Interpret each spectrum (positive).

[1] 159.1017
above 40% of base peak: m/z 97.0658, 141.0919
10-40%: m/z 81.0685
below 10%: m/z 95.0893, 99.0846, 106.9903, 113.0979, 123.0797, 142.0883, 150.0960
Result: Ion formula C8H15O3+; adduct and structure open. This scan alone may not settle the call. Retention 53 s.

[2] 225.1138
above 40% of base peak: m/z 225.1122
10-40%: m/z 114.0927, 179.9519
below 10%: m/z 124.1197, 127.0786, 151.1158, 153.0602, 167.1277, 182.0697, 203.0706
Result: Unassigned. Retention 61 s.

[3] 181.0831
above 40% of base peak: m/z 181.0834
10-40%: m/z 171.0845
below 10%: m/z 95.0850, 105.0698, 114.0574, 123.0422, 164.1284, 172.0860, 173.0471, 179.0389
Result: Ion formula probably C8H14NaO3+. This scan alone may not settle the call. Retention 57 s.

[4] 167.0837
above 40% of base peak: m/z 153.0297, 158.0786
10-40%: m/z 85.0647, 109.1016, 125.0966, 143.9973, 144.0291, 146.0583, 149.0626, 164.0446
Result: Not annotated. Retention 50 s.

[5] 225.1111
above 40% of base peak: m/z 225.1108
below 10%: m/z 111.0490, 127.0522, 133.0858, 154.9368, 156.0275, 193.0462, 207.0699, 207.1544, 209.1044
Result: Ion formula probably C12H17O4+. This scan alone may not settle the call. Retention 65 s.

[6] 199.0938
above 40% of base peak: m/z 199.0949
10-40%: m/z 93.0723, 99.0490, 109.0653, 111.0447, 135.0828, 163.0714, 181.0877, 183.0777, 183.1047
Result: Ion formula probably C8H16NaO4+. This scan alone may not settle the call. Retention 36 s.

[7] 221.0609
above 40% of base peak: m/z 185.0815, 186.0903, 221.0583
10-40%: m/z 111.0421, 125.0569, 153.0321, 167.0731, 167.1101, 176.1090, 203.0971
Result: Unassigned. Retention 41 s.

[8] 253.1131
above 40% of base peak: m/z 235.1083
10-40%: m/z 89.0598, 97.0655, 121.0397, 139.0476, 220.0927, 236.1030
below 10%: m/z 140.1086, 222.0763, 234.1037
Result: Not annotated. Retention 45 s.

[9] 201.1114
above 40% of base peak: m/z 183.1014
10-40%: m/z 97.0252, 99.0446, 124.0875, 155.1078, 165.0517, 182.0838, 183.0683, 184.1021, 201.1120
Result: Ion formula C10H17O4+; adduct and structure open. This scan alone may not settle the call. Retention 84 s.

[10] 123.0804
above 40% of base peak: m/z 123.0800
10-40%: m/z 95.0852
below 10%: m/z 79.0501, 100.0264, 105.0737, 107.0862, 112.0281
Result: Likely formula C8H10O ([M+H]+, ion C8H11O+). Retention 68 s.

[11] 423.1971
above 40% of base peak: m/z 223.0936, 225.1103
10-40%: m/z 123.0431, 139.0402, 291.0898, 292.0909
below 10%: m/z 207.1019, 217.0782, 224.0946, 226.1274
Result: Ion formula probably C20H32NaO8+. (p = 0.86). Retention 77 s.
Fragment ions: 292.0909 C13H17NaO6+•; 225.1103 C10H18NaO4+; 223.0936 C10H16NaO4+; 207.1019 C12H15O3+; 123.0431 C7H7O2+

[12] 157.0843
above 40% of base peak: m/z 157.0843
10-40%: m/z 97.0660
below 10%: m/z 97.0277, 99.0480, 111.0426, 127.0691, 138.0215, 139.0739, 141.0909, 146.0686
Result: Precursor loses H2O to 139.0739, C2H6O to 111.0426. Small ions: 141.0909 C8H13O2+. Retention 42 s.

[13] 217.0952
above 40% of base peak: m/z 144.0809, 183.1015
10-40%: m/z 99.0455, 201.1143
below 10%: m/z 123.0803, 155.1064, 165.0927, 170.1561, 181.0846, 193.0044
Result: Small ions: 123.0803 C8H11O+. Retention 85 s.

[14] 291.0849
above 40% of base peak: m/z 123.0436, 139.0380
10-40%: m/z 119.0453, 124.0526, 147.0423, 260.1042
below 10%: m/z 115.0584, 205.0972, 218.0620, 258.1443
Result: Ion formula C15H15O6+; adduct and structure open. This scan alone may not settle the call. (p = 0.95). Retention 78 s.
Fragment ions: 139.0380 C7H7O3+; 124.0526 C7H8O2+•; 123.0436 C7H7O2+
Possible structures for C15H14O6 [M+H]+ (probability): 0.31 epicatechin, Oc1cc(O)c2c(c1)OC(c1ccc(O)c(O)c1)C(O)C2; 0.05 3`,4,4`,5,7-Pentahydroxyflavan, Oc1cc(O)c2c(c1)OC(c1ccc(O)c(O)c1)CC2O; 0.04 2-(2,3-dihydroxyphenyl)-3,4-dihydro-2H-chromene-3,5,7-triol, Oc1cc(O)c2c(c1)OC(c1cccc(O)c1O)C(O)C2; 0.60 not listed

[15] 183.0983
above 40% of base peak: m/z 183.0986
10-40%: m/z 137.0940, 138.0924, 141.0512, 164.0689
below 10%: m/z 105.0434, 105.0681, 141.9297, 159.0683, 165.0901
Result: Likely inorganic or metal-containing ion. This scan alone may not settle the call. (p = 0.78). Retention 45 s.

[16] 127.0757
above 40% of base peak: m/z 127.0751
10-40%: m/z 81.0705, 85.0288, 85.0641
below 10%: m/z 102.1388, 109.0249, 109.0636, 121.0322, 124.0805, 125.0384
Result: Ion formula C7H11O2+; adduct and structure open. Retention 36 s.

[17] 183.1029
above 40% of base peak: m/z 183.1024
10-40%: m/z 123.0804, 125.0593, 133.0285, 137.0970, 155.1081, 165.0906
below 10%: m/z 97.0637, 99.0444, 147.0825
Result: Precursor loses CO to 155.1081, 2 H2O to 147.0825, CH2O2 to 137.0970. Small ions: 125.0593 C7H9O2+, 123.0804 C8H11O+, 99.0444 C5H7O2+. Retention 77 s.

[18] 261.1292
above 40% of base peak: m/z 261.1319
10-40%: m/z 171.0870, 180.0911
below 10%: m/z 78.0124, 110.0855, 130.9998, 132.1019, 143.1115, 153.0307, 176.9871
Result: Small ions: 171.0870 C6H11N4O2+. Retention 53 s.

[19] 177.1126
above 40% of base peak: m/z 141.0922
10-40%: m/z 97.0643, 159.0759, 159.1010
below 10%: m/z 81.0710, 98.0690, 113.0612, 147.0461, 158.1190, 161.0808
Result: Ion formula C8H17O4+; adduct and structure open. This scan alone may not settle the call. Retention 34 s.

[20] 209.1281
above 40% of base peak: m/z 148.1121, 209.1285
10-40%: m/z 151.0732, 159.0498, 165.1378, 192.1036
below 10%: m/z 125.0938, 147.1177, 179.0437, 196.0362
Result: Ion formula probably C11H17N2O2+. (p = 0.83). Retention 60 s.
Fragment ions: 209.1285 C11H17N2O2+ precursor; 165.1378 C10H17N2+; 148.1121 C10H14N+

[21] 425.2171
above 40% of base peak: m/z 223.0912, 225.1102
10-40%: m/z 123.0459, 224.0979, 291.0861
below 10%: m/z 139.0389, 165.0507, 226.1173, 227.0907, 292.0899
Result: Ion formula probably C23H29N4O4+. This scan alone may not settle the call. Some main peaks are unassigned, so the spectrum may be mixed. Retention 80 s.

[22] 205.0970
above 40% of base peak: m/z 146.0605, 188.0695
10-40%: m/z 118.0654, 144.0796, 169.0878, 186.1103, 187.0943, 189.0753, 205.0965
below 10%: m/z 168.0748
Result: Likely formula C11H12N2O2 ([M+H]+, ion C11H13N2O2+). (p = 0.83). Retention 47 s.
Fragment ions: 205.0965 C11H13N2O2+ precursor; 188.0695 C11H10NO2+; 146.0605 C9H8NO+; 144.0796 C10H10N+; 118.0654 C8H8N+
Possible structures for C11H12N2O2 [M+H]+ (probability): 0.14 2-(1H-indol-3-ylmethylamino)acetic acid, O=C(O)CNCc1c[nH]c2ccccc12; 0.09 Tryptophan, NC(Cc1c[nH]c2ccccc12)C(=O)O; 0.77 not listed

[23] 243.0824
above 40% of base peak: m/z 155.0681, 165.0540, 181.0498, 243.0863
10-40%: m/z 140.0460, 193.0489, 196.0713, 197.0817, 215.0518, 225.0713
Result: Precursor loses H2O to 225.0713, C2H4 to 215.0518. Retention 71 s.

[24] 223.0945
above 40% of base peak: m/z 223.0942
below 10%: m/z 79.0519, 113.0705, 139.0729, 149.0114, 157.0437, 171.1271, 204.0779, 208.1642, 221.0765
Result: Ion formula probably C10H16NaO4+. This scan alone may not settle the call. Retention 78 s.

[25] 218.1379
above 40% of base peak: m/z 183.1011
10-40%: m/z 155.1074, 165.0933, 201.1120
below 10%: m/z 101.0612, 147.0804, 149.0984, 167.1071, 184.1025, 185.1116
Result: Likely formula C10H16O4 ([M+NH4]+, ion C10H20NO4+). This scan alone may not settle the call. (p = 0.89). Retention 75 s.
Fragment ions: 201.1120 C10H17O4+; 183.1011 C10H15O3+; 147.0804 C10H11O+
Possible structures for C10H16O4 [M+NH4]+ (probability): 0.05 6,9-dioxo-decanoic acid, CC(=O)CCC(=O)CCCCC(=O)O; 0.03 2-[1-(carboxymethyl)cyclohexyl]acetic acid, O=C(O)CC1(CC(=O)O)CCCCC1; 0.03 CC12CCC3(C)C(C)(OOC3(C)O1)O2; 0.89 not listed

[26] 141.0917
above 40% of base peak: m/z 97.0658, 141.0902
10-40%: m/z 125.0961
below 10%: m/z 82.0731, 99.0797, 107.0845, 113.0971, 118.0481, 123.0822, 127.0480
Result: Ion formula C8H13O2+; adduct and structure open. This scan alone may not settle the call. Retention 58 s.

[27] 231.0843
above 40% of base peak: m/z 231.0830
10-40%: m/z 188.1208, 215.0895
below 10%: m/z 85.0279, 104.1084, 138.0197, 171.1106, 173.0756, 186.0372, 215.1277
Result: Small ions: 85.0279 C4H5O2+. Retention 35 s.

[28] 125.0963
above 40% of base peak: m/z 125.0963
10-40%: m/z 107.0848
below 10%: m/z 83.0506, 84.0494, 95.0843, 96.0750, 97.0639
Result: Likely formula C8H12O ([M+H]+, ion C8H13O+). (p = 0.84). Retention 49 s.
Fragment ions: 125.0963 C8H13O+ precursor; 107.0848 C8H11+; 97.0639 C6H9O+
Possible structures for C8H12O [M+H]+ (probability): 0.18 3,6-dimethylcyclohex-3-en-1-one, CC1=CCC(C)C(=O)C1; 0.17 6-Methyl-3,5-heptadien-2-one, CC(=O)C=CC=C(C)C; 0.05 4,6-dimethylcyclohex-3-en-1-one, CC1=CCC(=O)C(C)C1; 0.03 3,5,5-trimethyl-2-cyclopenten-1-one, CC1=CC(=O)C(C)(C)C1; 0.57 not listed

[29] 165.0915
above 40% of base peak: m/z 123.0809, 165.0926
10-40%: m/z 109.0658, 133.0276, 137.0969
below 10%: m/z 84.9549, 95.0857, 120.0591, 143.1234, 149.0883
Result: Ion formula probably C10H13O2+. (p = 0.70). Retention 73 s.
Fragment ions: 165.0926 C10H13O2+ precursor; 123.0809 C8H11O+; 95.0857 C7H11+

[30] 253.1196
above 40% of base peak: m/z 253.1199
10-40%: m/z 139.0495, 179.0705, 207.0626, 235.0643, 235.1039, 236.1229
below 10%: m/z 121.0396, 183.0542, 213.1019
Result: Unassigned. Retention 31 s.
